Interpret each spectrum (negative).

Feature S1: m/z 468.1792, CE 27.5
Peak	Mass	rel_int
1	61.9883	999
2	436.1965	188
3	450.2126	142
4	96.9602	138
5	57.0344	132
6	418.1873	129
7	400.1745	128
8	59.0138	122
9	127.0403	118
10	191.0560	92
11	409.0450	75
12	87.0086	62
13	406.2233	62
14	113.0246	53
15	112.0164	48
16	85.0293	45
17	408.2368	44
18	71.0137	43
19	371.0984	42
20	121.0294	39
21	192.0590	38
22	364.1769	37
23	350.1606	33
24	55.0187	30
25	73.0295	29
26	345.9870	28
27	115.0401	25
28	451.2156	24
Best ion formula, uncertain: C23H31ClNO7-.
Peak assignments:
m/z 418.1873 C22H28NO7- (loss of CH3Cl)
m/z 191.0560 C7H11O6-
m/z 127.0403 C6H7O3-
m/z 113.0246 C5H5O3-
m/z 112.0164 C2H7ClNO2-
m/z 87.0086 C3H3O3-
m/z 85.0293 C4H5O2-
m/z 71.0137 C3H3O2-
m/z 59.0138 C2H3O2-
m/z 57.0344 C3H5O-

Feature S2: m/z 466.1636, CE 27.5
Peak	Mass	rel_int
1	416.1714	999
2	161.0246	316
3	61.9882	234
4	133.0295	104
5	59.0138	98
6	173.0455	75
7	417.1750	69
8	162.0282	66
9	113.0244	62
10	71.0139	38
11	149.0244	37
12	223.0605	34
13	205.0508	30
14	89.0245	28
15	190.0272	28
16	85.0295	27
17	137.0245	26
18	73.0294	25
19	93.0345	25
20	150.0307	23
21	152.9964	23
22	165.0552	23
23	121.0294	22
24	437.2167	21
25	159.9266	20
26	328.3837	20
Low-mass fragments fit 113.0244 C5H5O3-, 59.0138 C2H3O2-. Candidate ion formulas, none certain: C23H29ClNO7- 0.09. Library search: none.

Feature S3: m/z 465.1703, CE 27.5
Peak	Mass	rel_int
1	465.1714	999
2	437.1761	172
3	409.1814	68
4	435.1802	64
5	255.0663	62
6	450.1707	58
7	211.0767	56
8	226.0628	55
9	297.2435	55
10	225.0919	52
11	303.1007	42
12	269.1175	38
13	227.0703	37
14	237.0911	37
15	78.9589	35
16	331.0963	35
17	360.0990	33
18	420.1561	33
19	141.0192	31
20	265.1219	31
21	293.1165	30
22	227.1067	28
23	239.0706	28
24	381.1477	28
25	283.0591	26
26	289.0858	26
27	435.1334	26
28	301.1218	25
Mass differences fit CO to 437.1761. No confident formula. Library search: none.

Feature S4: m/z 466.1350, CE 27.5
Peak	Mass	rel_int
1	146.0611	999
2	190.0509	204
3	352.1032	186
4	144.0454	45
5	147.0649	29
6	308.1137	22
Candidate ion formulas, none certain: C21H24NO11- 0.90. Top candidate: [M-H]- of C21H25NO11. Assuming C21H24NO11-: fragments: 352.1032 C16H18NO8-, 190.0509 C10H8NO3-, 146.0611 C9H8NO-, 144.0454 C9H6NO-. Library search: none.

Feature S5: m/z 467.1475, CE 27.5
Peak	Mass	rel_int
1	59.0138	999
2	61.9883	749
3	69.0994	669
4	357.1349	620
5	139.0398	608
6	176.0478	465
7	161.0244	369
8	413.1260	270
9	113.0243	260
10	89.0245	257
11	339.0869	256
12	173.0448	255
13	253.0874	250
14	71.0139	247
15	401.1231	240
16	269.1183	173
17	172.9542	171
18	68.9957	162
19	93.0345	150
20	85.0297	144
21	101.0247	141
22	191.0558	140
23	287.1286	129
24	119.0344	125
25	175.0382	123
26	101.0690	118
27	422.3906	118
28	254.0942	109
Low-mass fragments fit 139.0398 C7H7O3-, 113.0243 C5H5O3-, 101.0247 C4H5O3-, 93.0345 C6H5O-, 89.0245 C3H5O3-, 85.0297 C4H5O2-, 71.0139 C3H3O2-, 59.0138 C2H3O2-. Often a marker: 113.0243 (hexuronic acid or hexose fragment), 93.0345 (phenolate), 89.0245 (lactate); isomers are possible. No confident formula. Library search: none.

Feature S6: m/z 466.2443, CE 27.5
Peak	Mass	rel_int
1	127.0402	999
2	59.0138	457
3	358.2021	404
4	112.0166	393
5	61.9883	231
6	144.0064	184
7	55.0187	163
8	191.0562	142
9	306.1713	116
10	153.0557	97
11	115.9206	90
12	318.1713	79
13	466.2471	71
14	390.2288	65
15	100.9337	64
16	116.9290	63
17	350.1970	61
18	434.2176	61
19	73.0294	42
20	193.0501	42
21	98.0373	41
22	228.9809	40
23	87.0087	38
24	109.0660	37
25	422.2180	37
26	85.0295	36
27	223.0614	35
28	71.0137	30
Candidate ion formulas, none certain: C24H36NO8- 0.81. Assuming C24H36NO8-: main product ions: 434.2176 C23H32NO7-, 390.2288 C22H32NO5-, 358.2021 C21H28NO4-, 350.1970 C19H28NO5-, 318.1713 C18H24NO4-, 306.1713 C17H24NO4-, 193.0501 C10H9O4-, 191.0562 C7H11O6-, 153.0557 C8H9O3-, 127.0402 C6H7O3-, 73.0294 C3H5O2-, 59.0138 C2H3O2-, 55.0187 C3H3O-. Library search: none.

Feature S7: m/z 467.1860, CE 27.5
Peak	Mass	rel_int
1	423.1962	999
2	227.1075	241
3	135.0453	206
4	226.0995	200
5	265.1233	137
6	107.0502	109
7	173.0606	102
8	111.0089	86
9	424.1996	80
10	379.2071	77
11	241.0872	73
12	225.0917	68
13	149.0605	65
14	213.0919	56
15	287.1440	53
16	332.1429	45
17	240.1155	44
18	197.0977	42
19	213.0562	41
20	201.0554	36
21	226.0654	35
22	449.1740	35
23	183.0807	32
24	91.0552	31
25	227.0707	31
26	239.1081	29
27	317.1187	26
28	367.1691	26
Mass differences fit CO2 to 423.1962. Candidate ion formulas, none certain: C30H27O5- 0.87; C22H31N2O7S- 0.12. Top candidate: [M-H]- of C30H28O5. Assuming C30H27O5-: fragments: 423.1962 C29H27O3-, 379.2071 C28H27O-, 287.1440 C21H19O-, 265.1233 C18H17O2-, 241.0872 C15H13O3-, 227.1075 C15H15O2-, 225.0917 C15H13O2-, 213.0919 C14H13O2-, 213.0562 C13H9O3-, 197.0977 C14H13O-, 173.0606 C11H9O2-, 149.0605 C9H9O2-, 135.0453 C8H7O2-, 111.0089 C5H3O3-, 107.0502 C7H7O-. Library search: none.

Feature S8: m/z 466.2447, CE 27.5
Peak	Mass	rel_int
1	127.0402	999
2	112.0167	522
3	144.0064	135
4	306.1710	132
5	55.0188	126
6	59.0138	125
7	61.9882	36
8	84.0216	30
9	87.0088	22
Candidate ion formulas, none certain: C24H36NO8- 0.90. Top candidate: [M-H]- of C24H37NO8. Assuming C24H36NO8-: fragments: 306.1710 C17H24NO4-, 127.0402 C6H7O3-, 59.0138 C2H3O2-, 55.0188 C3H3O-. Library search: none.

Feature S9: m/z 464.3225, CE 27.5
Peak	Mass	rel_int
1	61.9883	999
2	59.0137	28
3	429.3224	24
Candidate ion formulas, none certain: C23H46NO8- 0.89. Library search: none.

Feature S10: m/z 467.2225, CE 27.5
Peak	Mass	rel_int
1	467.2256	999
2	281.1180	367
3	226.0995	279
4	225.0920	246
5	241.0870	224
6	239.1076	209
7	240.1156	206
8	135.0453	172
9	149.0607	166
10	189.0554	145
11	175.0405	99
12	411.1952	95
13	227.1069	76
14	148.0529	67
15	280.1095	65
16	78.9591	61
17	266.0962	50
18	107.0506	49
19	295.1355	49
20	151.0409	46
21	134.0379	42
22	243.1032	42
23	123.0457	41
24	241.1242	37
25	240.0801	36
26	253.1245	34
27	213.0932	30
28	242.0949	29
Low-mass fragments fit 123.0457 C7H7O2-, 107.0506 C7H7O-. Candidate ion formulas, none certain: C26H32ClN4O2- 0.17. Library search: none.

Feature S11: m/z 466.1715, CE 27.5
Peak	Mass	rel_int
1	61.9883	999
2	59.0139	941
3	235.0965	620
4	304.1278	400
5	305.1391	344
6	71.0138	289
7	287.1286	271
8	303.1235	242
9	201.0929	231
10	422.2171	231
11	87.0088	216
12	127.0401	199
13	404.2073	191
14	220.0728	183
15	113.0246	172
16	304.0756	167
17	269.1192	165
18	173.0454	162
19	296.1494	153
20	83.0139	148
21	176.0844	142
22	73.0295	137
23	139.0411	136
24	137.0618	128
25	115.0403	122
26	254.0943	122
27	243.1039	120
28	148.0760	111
Best ion formula, uncertain: C22H28NO10-.
Peak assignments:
m/z 305.1391 C17H21O5- (loss of C5H7NO5)
m/z 303.1235 C17H19O5- (loss of C5H9NO5)
m/z 296.1494 C15H22NO5- (loss of C7H6O5)
m/z 287.1286 C17H19O4- (loss of C5H9NO6)
m/z 269.1192 C17H17O3- (loss of C5H11NO7)
m/z 254.0943 C16H14O3-•
m/z 201.0929 C13H13O2-
m/z 176.0844 C11H12O2-•
m/z 173.0454 C7H9O5-
m/z 148.0760 C9H10NO-
m/z 139.0411 C7H7O3-
m/z 137.0618 C8H9O2-
m/z 127.0401 C6H7O3-
m/z 115.0403 C5H7O3-
m/z 113.0246 C5H5O3-
m/z 87.0088 C3H3O3-
m/z 83.0139 C4H3O2-
m/z 73.0295 C3H5O2-
m/z 71.0138 C3H3O2-
m/z 59.0139 C2H3O2-

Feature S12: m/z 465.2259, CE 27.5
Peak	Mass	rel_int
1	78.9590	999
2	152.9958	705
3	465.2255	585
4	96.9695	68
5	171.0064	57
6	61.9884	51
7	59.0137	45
Probably LPA 18:2;O2, C21H39O9P, as [M-H]-.
Peak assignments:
m/z 465.2255 C21H38O9P- precursor
m/z 171.0064 C3H8O6P-
m/z 152.9958 C3H6O5P-
m/z 96.9695 H2O4P-
m/z 78.9590 O3P-
m/z 59.0137 C2H3O2-

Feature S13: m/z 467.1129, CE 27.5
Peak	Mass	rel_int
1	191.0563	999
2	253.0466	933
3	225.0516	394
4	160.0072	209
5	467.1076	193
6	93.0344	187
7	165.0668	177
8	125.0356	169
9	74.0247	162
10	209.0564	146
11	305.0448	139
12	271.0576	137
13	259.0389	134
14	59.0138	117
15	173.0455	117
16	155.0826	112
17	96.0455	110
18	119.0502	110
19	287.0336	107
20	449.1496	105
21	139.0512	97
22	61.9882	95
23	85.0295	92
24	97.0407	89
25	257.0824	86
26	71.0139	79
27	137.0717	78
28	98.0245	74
Candidate ion formulas, none certain: C20H23N2O9S- 0.71. Top candidate: [M-H]- of C20H24N2O9S. Assuming C20H23N2O9S-: main product ions: 287.0336 C10H11N2O6S-, 271.0576 C10H11N2O7-, 259.0389 C9H11N2O5S-, 253.0466 C10H9N2O6-, 225.0516 C9H9N2O5-, 209.0564 C9H9N2O4-, 191.0563 C7H11O6-, 173.0455 C7H9O5-, 165.0668 C8H9N2O2-, 160.0072 C5H6NO3S-, 155.0826 C7H11N2O2-, 139.0512 C6H7N2O2-, 137.0717 C7H9N2O-, 125.0356 C5H5N2O2-, 119.0502 C8H7O-, 98.0245 C4H4NO2-, 97.0407 C4H5N2O-, 96.0455 C5H6NO-, 93.0344 C6H5O-, 85.0295 C4H5O2-, 74.0247 C2H4NO2-, 71.0139 C3H3O2-, 59.0138 C2H3O2-. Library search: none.

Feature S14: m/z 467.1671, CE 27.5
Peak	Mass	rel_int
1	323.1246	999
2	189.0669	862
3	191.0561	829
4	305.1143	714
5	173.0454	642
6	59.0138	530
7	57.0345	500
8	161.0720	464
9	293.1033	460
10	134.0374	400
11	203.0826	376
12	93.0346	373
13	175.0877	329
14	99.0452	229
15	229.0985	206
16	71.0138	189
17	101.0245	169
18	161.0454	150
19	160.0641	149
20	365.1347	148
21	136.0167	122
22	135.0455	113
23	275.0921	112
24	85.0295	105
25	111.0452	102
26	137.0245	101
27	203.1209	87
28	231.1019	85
Best ion formula, uncertain: C21H27N2O10-.
Peak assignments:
m/z 365.1347 C17H21N2O7- (loss of C4H6O3)
m/z 323.1246 C15H19N2O6- (loss of C6H8O4)
m/z 305.1143 C15H17N2O5- (loss of C6H10O5)
m/z 293.1033 C15H17O6- (loss of C6H10N2O4)
m/z 275.0921 C15H15O5- (loss of C6H12N2O5)
m/z 231.1019 C14H15O3-
m/z 229.0985 C13H13N2O2-
m/z 203.0826 C11H11N2O2-
m/z 191.0561 C7H11O6-
m/z 189.0669 C10H9N2O2-
m/z 175.0877 C10H11N2O-
m/z 173.0454 C7H9O5-
m/z 161.0720 C9H9N2O-
m/z 161.0454 C6H9O5-
m/z 160.0641 C9H8N2O-•
m/z 137.0245 C7H5O3-
m/z 136.0167 C7H4O3-•
m/z 135.0455 C8H7O2-
m/z 134.0374 C8H6O2-•
m/z 111.0452 C6H7O2-
m/z 101.0245 C4H5O3-
m/z 99.0452 C5H7O2-
m/z 93.0346 C6H5O-
m/z 85.0295 C4H5O2-
m/z 71.0138 C3H3O2-
m/z 59.0138 C2H3O2-
m/z 57.0345 C3H5O-

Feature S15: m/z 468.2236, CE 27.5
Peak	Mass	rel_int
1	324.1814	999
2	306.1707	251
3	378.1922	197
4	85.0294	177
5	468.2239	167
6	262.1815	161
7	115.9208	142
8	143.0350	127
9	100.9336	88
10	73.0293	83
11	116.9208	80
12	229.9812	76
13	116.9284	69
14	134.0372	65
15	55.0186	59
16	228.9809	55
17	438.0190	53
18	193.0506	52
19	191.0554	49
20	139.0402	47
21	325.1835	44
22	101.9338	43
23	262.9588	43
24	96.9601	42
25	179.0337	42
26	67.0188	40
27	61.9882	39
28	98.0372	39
Best ion formula, uncertain: C23H34NO9-.
Peak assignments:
m/z 468.2239 C23H34NO9- precursor
m/z 378.1922 C20H28NO6- (loss of C3H6O3)
m/z 324.1814 C17H26NO5- (loss of C6H8O4)
m/z 306.1707 C17H24NO4- (loss of C6H10O5)
m/z 262.1815 C16H24NO2-
m/z 193.0506 C10H9O4-
m/z 191.0554 C7H11O6-
m/z 143.0350 C6H7O4-
m/z 139.0402 C7H7O3-
m/z 85.0294 C4H5O2-
m/z 73.0293 C3H5O2-
m/z 67.0188 C4H3O-
m/z 55.0186 C3H3O-

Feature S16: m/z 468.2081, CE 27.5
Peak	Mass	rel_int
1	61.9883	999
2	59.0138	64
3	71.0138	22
Low-mass fragments fit 59.0138 C2H3O2-. Candidate ion formulas, none certain: C19H34NO12- 0.90. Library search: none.

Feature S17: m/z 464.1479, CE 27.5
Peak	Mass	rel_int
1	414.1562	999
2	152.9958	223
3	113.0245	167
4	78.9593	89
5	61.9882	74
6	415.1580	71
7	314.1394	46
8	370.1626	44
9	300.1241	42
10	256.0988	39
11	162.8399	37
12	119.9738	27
Candidate ion formulas, none certain: C22H27NO8P- 0.75. Top candidate: [M-H]- of C22H28NO8P. Assuming C22H27NO8P-: fragments: 314.1394 C18H20NO4-, 300.1241 C17H18NO4-, 152.9958 C3H6O5P-, 113.0245 C5H5O3-, 78.9593 O3P-. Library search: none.

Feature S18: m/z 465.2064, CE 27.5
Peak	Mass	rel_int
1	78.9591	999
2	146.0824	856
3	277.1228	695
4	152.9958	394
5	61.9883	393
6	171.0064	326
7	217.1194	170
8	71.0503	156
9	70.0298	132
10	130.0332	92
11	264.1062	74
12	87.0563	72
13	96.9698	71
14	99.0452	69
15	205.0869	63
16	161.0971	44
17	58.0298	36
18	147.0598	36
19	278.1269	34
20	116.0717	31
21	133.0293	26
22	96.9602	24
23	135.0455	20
Low-mass fragments fit 146.0824 C6H12NO3-, 99.0452 C5H7O2-, 87.0563 C3H7N2O-, 71.0503 C4H7O-, 70.0298 C3H4NO-. No confident formula. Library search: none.

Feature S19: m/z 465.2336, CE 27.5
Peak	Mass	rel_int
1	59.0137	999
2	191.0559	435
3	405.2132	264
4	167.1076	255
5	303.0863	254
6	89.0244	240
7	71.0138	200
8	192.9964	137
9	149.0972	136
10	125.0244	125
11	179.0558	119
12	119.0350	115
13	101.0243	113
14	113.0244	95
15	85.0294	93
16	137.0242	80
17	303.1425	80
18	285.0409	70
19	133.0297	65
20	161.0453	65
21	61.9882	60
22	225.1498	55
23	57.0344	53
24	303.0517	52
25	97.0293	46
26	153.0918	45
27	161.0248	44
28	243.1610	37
Likely formula C19H34O9 ([M+CH3COO]-, ion C21H37O11-).
Peak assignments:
m/z 405.2132 C19H33O9- (loss of C2H4O2)
m/z 225.1498 C13H21O3-
m/z 191.0559 C7H11O6-
m/z 179.0558 C6H11O6-
m/z 167.1076 C10H15O2-
m/z 161.0453 C6H9O5-
m/z 161.0248 C9H5O3-
m/z 153.0918 C9H13O2-
m/z 149.0972 C10H13O-
m/z 137.0242 C7H5O3-
m/z 133.0297 C8H5O2-
m/z 125.0244 C6H5O3-
m/z 119.0350 C4H7O4-
m/z 113.0244 C5H5O3-
m/z 101.0243 C4H5O3-
m/z 97.0293 C5H5O2-
m/z 89.0244 C3H5O3-
m/z 85.0294 C4H5O2-
m/z 71.0138 C3H3O2-
m/z 59.0137 C2H3O2-
m/z 57.0344 C3H5O-

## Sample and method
Species named by the depositors: Stemona japonica
MS platform: Q Exactive
Data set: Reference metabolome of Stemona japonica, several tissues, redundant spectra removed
